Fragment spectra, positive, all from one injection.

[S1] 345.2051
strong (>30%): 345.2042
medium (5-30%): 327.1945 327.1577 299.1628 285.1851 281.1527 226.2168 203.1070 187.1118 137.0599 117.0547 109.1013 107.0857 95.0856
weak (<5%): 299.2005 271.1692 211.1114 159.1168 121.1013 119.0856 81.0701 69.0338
Mass differences fit H2O to 327.1945, CH2O2 to 299.2005, C2H6O to 299.1628, C2H4O2 to 285.1851. By mass alone: 137.0599 C8H9O2+, 119.0856 C9H11+, 117.0547 C5H9O3+, 109.1013 C8H13+, 107.0857 C8H11+, 95.0856 C7H11+, 81.0701 C6H9+, 69.0338 C4H5O+. Retention 4.9 min.

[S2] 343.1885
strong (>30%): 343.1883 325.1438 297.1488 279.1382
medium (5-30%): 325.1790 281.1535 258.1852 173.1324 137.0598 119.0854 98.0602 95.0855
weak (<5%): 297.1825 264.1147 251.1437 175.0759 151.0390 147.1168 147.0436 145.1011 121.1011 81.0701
Tentative composition C19H28NaO4+. Another ion of the same compound would help confirm this. Retention 4.9 min.

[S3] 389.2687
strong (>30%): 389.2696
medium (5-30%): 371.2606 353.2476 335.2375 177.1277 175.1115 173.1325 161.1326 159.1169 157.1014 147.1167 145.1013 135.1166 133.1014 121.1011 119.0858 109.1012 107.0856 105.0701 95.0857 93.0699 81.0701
Mass differences fit 2 H2O to 353.2476, 3 H2O to 335.2375. Composition C24H37O4+; not identified further. Retention 4.9 min.
Chance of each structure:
  CC(CCC(=O)O)C1CCC2C3C(=O)C(O)C4CC(O)CCC4(C)C3CCC12C as [M+H-H2O]+ (30%)
  9(11),(5beta)-Cholenic acid-3alpha-ol-12-one, CC(CCC(=O)O)C1CCC2C3CCC4CC(O)CCC4(C)C3=CC(=O)C12C as [M+H]+ (7%)
  3beta-Hydroxy-11-oxo-5beta-chol-8-en-24-oic Acid, CC(CCC(=O)O)C1CCC2C3=C(C(=O)CC21C)C1(C)CCC(O)CC1CC3 as [M+H]+ (5%)
  3,6-Diketocholanic acid, CC(CCC(=O)O)C1CCC2C3CC(=O)C4CC(=O)CCC4(C)C3CCC12C as [M+H]+ (4%)
  something else (54%)

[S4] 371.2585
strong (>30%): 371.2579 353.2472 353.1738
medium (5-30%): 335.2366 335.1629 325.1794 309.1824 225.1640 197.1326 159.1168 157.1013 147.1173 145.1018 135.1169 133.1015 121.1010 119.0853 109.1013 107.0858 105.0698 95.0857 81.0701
Mass differences fit H2O to 353.2472, 2 H2O to 335.2366. Assigned ions: 353.2472 C24H33O2+, 335.2366 C24H31O+, 95.0857 C7H11+. C24H35O3+; most likely C24H38O5 as [M+H-2H2O]+. No structure assigned. Likely class: Steroids and steroid derivatives. Retention 4.9 min.
Chance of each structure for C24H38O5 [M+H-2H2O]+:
  CC(CCC(=O)O)C1CCC2C3C(=CC(O)C12C)C1(C)CCC(O)CC1CC3O (8%)
  CC(CCC(=O)O)C1CCC2C3C(=O)C(O)C4CC(O)CCC4(C)C3CCC12C (6%)
  CC(CCC(=O)O)C1CCC2C3C(O)CC4CC(O)CCC4(C)C3C(=O)CC12C (4%)
  something else (82%)

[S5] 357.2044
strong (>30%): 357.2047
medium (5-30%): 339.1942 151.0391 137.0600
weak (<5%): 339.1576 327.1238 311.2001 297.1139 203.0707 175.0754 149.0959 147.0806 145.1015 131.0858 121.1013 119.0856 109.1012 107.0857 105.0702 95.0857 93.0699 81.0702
Mass differences fit H2O to 339.1942, CH2O2 to 311.2001. Tentative composition C20H30NaO4+. Another ion of the same compound would help confirm this. Retention 5.0 min.

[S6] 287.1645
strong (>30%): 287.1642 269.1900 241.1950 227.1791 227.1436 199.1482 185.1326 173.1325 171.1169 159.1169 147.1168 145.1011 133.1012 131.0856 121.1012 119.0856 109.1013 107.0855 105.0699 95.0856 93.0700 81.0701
Mass differences fit C2H4O2 to 227.1436. Composition C18H23O3+; not identified further. Retention 5.0 min.

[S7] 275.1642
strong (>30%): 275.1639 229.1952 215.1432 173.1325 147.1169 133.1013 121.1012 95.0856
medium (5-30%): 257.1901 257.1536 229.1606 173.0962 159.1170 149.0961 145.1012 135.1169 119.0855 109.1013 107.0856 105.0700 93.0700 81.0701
Mass differences fit H2O to 257.1536, C2H4O2 to 215.1432. Composition C17H23O3+; not identified further. Retention 5.0 min.
Chance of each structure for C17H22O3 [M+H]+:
  Podocarpic acid, CC1(C(=O)O)CCCC2(C)c3cc(O)ccc3CCC12 (43%)
  13-Hydroxy-8,11,13-podocarpatrien-18-oic acid, CC1(C(=O)O)CCCC2(C)c3ccc(O)cc3CCC12 (6%)
  CC12CCC(=O)C=C1CCC1C2=CCCC1(C)C(=O)O (5%)
  something else (46%)

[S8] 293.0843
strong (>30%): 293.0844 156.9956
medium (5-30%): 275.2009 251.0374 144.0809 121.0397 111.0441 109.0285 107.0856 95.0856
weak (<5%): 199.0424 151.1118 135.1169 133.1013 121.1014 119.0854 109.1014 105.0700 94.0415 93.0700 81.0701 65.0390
Mass differences fit C3H6 to 251.0374. Fragments: 251.0374 C12H11O4S+, 156.9956 C6H5O3S+, 111.0441 C6H7O2+, 109.0285 C6H5O2+. Tentatively 4-((4-Isopropoxyphenyl)sulfonyl)phenol, CC(C)Oc1ccc(S(=O)(=O)c2ccc(O)cc2)cc1 (C15H16O4S, [M+H]+). Likely class: Benzene and substituted derivatives. Retention 5.0 min.
Chance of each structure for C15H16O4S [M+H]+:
  4-((4-Isopropoxyphenyl)sulfonyl)phenol, CC(C)Oc1ccc(S(=O)(=O)c2ccc(O)cc2)cc1 (51%)
  something else (49%)

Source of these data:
Source given for the study: environmental samples
Acquired on: Q Exactive
Preparation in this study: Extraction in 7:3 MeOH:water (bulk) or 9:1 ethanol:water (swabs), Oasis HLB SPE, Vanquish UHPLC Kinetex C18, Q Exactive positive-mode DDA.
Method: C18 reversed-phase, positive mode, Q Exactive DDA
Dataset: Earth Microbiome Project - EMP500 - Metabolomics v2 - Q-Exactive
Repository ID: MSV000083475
